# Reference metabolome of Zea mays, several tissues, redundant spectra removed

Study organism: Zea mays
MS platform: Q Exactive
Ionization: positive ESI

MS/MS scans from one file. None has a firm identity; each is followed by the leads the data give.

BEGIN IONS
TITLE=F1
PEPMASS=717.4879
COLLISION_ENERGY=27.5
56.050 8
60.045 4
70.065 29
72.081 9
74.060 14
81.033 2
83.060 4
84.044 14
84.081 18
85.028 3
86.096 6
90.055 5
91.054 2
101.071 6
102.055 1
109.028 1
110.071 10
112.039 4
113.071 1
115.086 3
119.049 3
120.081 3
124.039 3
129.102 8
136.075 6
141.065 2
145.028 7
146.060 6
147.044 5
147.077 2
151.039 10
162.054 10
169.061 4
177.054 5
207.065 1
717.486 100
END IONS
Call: Small ions: 169.061 C7H9N2O3+, 147.077 C5H11N2O3+, 141.065 C6H9N2O2+, 136.075 C8H10NO+, 129.102 C6H13N2O+, 124.039 C6H6NO2+, 120.081 C8H10N+, 115.086 C5H11N2O+, 112.039 C5H6NO2+, 110.071 C5H8N3+, 101.071 C4H9N2O+, 91.054 C7H7+, 90.055 C3H8NO2+, 86.096 C5H12N+, 85.028 C4H5O2+, 84.081 C5H10N+, 84.044 C4H6NO+, 83.060 C4H7N2+, 81.033 C5H5O+, 74.060 C3H8NO+, 72.081 C4H10N+, 70.065 C4H8N+, 60.045 C2H6NO+, 56.050 C3H6N+. No formula scored well. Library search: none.

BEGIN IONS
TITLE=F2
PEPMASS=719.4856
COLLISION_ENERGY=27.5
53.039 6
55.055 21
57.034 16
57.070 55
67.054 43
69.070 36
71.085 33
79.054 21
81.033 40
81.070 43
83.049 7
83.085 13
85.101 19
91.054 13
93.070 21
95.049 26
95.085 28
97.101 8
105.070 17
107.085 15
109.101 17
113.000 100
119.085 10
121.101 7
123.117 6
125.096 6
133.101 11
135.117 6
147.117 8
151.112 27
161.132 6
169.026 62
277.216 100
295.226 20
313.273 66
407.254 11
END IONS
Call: Formula candidates: C38H72O10P+ (100% of fragment height). The first would be C38H71O10P as [M+H]+. Under C38H72O10P+: assigned ions: 407.254 C20H40O6P+, 313.273 C19H37O3+, 295.226 C18H31O3+, 277.216 C18H29O2+, 169.026 C4H10O5P+, 161.132 C12H17+, 151.112 C10H15O+, 147.117 C11H15+, 135.117 C10H15+, 133.101 C10H13+, 125.096 C8H13O+, 123.117 C9H15+, 121.101 C9H13+, 119.085 C9H11+, 113.000 CH6O4P+, 109.101 C8H13+, 107.085 C8H11+, 105.070 C8H9+, 97.101 C7H13+, 95.085 C7H11+, 95.049 C6H7O+, 93.070 C7H9+, 91.054 C7H7+, 85.101 C6H13+, 83.085 C6H11+, 83.049 C5H7O+, 81.070 C6H9+, 81.033 C5H5O+, 79.054 C6H7+, 71.085 C5H11+, 69.070 C5H9+, 67.054 C5H7+, 57.070 C4H9+, 57.034 C3H5O+, 55.055 C4H7+, 53.039 C4H5+. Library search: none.

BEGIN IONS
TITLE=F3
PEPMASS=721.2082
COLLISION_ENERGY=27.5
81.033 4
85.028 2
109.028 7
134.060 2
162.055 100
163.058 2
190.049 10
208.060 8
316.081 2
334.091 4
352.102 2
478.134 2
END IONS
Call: Small ions: 109.028 C6H5O2+. Formula candidates: C32H37N2O17+ (96% of fragment height). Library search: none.

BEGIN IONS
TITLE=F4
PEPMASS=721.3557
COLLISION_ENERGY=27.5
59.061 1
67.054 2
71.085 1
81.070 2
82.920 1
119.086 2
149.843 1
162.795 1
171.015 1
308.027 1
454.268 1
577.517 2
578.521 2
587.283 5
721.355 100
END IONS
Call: Small ions: 119.086 C9H11+, 81.070 C6H9+, 71.085 C5H11+, 67.054 C5H7+. No formula scored well. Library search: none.

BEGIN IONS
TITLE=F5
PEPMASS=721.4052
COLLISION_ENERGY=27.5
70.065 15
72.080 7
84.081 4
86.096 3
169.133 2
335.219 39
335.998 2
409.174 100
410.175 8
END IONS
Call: Small ions: 72.080 C4H10N+, 70.065 C4H8N+. No formula scored well. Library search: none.

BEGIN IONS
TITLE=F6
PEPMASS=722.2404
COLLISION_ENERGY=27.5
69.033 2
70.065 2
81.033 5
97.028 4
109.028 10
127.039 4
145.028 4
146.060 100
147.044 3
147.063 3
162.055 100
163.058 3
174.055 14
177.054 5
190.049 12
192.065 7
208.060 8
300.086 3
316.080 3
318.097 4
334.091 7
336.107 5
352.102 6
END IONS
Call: Small ions: 109.028 C6H5O2+, 81.033 C5H5O+. No formula scored well. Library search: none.

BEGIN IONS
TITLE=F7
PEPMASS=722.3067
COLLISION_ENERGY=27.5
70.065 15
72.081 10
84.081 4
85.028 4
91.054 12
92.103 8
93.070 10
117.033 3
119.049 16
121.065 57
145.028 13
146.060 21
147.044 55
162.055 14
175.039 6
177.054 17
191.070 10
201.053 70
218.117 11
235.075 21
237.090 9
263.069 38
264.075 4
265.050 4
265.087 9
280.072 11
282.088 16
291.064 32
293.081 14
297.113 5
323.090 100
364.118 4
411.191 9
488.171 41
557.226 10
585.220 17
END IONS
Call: Small ions: 121.065 C8H9O+, 93.070 C7H9+, 91.054 C7H7+, 72.081 C4H10N+, 70.065 C4H8N+. No formula scored well. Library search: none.

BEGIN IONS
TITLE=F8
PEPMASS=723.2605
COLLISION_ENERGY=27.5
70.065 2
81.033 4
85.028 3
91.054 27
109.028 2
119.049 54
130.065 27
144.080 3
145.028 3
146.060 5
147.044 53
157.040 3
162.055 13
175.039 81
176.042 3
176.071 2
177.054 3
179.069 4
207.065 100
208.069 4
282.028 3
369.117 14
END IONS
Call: Formula candidates: C33H43N2O16+ (97% of fragment height). Under C33H43N2O16+: fragment formulas: 369.117 C17H21O9+, 207.065 C11H11O4+, 175.039 C10H7O3+, 162.055 C9H8NO2+, 147.044 C9H7O2+, 146.060 C9H8NO+, 130.065 C9H8N+, 119.049 C8H7O+, 91.054 C7H7+. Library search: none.
